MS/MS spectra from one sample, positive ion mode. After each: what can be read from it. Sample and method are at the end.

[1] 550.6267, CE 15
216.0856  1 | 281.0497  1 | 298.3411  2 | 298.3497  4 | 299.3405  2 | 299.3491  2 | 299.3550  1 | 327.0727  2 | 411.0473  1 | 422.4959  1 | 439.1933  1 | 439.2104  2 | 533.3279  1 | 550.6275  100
Tentative composition C38H80N+. Elutes at 1103 s.

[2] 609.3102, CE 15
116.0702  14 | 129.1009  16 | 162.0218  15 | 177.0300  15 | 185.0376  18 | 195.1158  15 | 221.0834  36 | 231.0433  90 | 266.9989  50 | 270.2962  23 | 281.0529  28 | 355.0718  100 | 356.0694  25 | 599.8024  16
Low-mass fragments fit 116.0702 C5H10NO2+. The spectrum may be mixed. Elutes at 795 s.

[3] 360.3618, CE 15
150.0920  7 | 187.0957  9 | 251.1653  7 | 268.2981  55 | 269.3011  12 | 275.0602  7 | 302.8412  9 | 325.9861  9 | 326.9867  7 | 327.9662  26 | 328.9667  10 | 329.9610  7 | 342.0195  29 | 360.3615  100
Tentative composition C25H46N+. Elutes at 980 s.

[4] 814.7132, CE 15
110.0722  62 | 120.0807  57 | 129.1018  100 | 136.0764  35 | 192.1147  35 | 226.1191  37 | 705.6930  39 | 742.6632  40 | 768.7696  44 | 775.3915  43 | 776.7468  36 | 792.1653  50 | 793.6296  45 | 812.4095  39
Low-mass fragments fit 136.0764 C8H10NO+, 120.0807 C8H10N+. The spectrum may be mixed. Elutes at 867 s.

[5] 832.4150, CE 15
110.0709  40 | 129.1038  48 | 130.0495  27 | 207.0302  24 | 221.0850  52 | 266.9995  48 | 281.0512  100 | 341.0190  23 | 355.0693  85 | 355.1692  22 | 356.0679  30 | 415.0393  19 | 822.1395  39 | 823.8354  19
Low-mass fragments fit 130.0495 C5H8NO3+, 110.0709 C5H8N3+. The spectrum may be mixed. Elutes at 815 s.

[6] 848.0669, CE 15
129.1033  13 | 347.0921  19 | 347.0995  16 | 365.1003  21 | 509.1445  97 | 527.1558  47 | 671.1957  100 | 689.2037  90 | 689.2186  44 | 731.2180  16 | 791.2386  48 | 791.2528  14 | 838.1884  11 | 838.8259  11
Low-mass fragments fit 129.1033 C6H13N2O+. The spectrum may be mixed. Elutes at 902 s.

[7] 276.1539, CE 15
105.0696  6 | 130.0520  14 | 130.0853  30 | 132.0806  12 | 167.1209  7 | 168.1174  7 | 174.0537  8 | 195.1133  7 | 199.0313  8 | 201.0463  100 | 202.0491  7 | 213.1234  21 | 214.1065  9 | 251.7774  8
Low-mass fragments fit 132.0806 C9H10N+, 105.0696 C8H9+. Elutes at 770 s.

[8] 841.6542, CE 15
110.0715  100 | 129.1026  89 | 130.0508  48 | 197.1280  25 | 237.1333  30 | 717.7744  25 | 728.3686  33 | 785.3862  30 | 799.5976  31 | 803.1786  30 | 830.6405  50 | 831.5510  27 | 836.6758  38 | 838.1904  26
Low-mass fragments fit 130.0508 C5H8NO3+, 129.1026 C6H13N2O+, 110.0715 C5H8N3+. The spectrum may be mixed. Elutes at 824 s.

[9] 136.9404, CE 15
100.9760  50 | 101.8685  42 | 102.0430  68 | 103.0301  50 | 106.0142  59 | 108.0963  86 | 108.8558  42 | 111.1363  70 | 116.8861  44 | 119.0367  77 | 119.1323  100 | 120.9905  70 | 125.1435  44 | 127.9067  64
Unknown. Elutes at 581 s.

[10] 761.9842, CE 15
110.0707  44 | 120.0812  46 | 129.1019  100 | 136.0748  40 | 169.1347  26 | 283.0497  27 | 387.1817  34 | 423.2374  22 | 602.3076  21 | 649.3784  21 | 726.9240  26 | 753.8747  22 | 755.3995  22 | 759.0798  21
Low-mass fragments fit 169.1347 C9H17N2O+, 120.0812 C8H10N+, 110.0707 C5H8N3+. The spectrum may be mixed. Elutes at 851 s.

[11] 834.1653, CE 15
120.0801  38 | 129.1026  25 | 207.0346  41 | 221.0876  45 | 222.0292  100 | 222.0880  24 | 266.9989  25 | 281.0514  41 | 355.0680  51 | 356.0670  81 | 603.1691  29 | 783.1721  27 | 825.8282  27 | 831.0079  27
Low-mass fragments fit 129.1026 C6H13N2O+, 120.0801 C8H10N+. The spectrum may be mixed. Elutes at 773 s.

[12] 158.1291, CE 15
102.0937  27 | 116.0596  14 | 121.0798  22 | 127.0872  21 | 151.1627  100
Mass differences fit CH5N to 127.0872. Low-mass fragments fit 127.0872 C6H11N2O+. Elutes at 918 s.

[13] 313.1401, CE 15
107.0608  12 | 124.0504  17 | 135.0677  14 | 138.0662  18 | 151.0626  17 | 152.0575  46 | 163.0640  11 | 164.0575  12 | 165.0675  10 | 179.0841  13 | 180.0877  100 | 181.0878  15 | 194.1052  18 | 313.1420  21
Low-mass fragments fit 138.0662 C6H8N3O+, 124.0504 C5H6N3O+, 107.0608 C6H7N2+. Elutes at 634 s.

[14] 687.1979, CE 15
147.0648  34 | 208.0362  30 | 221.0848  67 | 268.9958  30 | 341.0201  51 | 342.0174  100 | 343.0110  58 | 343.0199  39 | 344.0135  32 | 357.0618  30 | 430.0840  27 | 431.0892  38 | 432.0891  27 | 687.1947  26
Candidate ion formulas, none certain: C25H40N2O18P+ 0.15. Elutes at 1206 s.

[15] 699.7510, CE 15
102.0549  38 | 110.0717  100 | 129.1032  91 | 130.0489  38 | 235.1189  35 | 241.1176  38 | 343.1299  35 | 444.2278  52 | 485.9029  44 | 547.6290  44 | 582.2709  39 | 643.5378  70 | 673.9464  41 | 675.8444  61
Low-mass fragments fit 129.1032 C6H13N2O+, 102.0549 C4H8NO2+. The spectrum may be mixed. Elutes at 839 s.

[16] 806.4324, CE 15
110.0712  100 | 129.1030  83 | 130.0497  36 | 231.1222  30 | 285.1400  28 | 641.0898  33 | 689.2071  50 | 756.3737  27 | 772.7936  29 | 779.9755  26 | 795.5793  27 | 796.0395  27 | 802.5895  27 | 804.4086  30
Low-mass fragments fit 130.0497 C5H8NO3+, 129.1030 C6H13N2O+, 110.0712 C5H8N3+. The spectrum may be mixed. Elutes at 828 s.

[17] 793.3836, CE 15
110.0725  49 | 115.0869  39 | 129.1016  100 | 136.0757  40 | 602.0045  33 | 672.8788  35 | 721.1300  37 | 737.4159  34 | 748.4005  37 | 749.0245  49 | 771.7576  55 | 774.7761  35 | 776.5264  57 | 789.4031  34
Low-mass fragments fit 115.0869 C5H11N2O+. The spectrum may be mixed. Elutes at 893 s.

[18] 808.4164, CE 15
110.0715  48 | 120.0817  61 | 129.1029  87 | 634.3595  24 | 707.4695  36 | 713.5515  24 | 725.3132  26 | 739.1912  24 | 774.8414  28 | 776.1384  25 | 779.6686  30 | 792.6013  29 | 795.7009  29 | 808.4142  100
Low-mass fragments fit 129.1029 C6H13N2O+, 120.0817 C8H10N+. The spectrum may be mixed. Elutes at 871 s.

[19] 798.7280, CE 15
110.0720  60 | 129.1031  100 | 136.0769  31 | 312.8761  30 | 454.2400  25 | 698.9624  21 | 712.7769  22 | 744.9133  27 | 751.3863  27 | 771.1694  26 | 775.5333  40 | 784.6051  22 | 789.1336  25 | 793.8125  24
Low-mass fragments fit 129.1031 C6H13N2O+. The spectrum may be mixed. Elutes at 854 s.

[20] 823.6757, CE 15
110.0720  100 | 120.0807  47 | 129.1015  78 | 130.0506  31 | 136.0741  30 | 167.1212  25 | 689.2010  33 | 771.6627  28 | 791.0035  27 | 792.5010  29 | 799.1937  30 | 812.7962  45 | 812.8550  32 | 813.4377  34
Low-mass fragments fit 130.0506 C5H8NO3+, 120.0807 C8H10N+. The spectrum may be mixed. Elutes at 817 s.

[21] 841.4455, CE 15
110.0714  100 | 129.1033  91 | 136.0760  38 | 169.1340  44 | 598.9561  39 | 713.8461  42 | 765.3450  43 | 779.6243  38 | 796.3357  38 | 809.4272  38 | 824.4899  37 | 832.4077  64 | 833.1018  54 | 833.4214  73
Reads as multiply charged ion. Another ion of the same compound would help confirm this. (p = 0.90) The spectrum may be mixed. Elutes at 838 s.

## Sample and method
MS platform: Waters SYNAPT G2-S
